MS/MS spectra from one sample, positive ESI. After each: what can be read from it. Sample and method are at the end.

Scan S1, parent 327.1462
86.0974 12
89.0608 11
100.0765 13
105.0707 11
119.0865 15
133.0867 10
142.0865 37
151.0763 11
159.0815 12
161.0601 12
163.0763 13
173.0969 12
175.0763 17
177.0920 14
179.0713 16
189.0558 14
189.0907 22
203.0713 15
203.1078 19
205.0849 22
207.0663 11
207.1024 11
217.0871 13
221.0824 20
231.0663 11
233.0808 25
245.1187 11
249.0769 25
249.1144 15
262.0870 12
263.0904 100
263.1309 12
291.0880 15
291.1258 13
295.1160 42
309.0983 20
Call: Losses from the precursor: 2 H2O to 291.1258, CH2O2 + H2O to 263.1309. Fragments with one fitting formula: 119.0865 C9H11+, 105.0707 C8H9+, 100.0765 C5H10NO+, 89.0608 C4H9O2+, 86.0974 C5H12N+. Formula: undetermined. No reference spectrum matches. Elutes at 174 s.

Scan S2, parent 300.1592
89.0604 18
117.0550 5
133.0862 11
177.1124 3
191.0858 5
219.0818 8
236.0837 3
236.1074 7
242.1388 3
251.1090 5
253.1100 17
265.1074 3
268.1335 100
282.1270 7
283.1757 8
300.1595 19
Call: Ion C18H22NO3+, likely [M+H]+ of C18H21NO3; structure open. Confidence 0.87. Elutes at 165 s.
Structure candidates for C18H21NO3 [M+H]+, most likely first: Erysodine, COc1cc2c(cc1O)CCN1CC=C3C=CC(OC)CC321: 0.49 | Erysovine, COc1cc2c(cc1O)C13CC(OC)C=CC1=CCN3CC2: 0.19 | none of these: 0.32
Peaks: 117.0550 C5H9O3+ (C13H13N lost) | 191.0858 C15H11+ (C3H11NO3 lost) | 219.0818 C16H11O+ (C2H11NO2 lost) | 236.1074 C16H14NO+ (C2H8O2 lost) | 251.1090 C17H15O2+ (CH7NO lost) | 253.1100 C16H15NO2+• | 268.1335 C17H18NO2+ (CH4O lost) | 300.1595 C18H22NO3+ precursor

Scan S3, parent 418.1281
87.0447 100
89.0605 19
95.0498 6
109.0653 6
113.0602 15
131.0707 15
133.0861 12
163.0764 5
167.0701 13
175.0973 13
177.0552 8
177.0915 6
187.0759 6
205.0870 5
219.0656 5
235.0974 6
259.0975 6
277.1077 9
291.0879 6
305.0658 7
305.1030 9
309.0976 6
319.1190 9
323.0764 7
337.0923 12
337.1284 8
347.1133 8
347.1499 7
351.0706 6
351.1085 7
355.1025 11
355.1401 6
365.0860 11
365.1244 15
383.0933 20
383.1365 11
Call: Losses from the precursor: H2O + NH3 to 383.0933. Fragments with one fitting formula: 89.0605 C4H9O2+, 87.0447 C4H7O2+. Commonly read as 89.0605 (polyethylene glycol unit), though other structures fit. Ranked ion formulas (unconfirmed): C16H24N3O8S+, score 0.13. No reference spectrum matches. Elutes at 180 s.

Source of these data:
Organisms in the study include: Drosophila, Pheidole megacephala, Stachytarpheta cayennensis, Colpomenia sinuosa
Mass spectrometer: Q Exactive
Sample metadata: extract: methanol (100%); latitude and longitude as deposited: 21.63 N, 158.05 W; method: C18 reverse phase, positive mode, Q Exactive; material: seawater dissolved organic matter
Project: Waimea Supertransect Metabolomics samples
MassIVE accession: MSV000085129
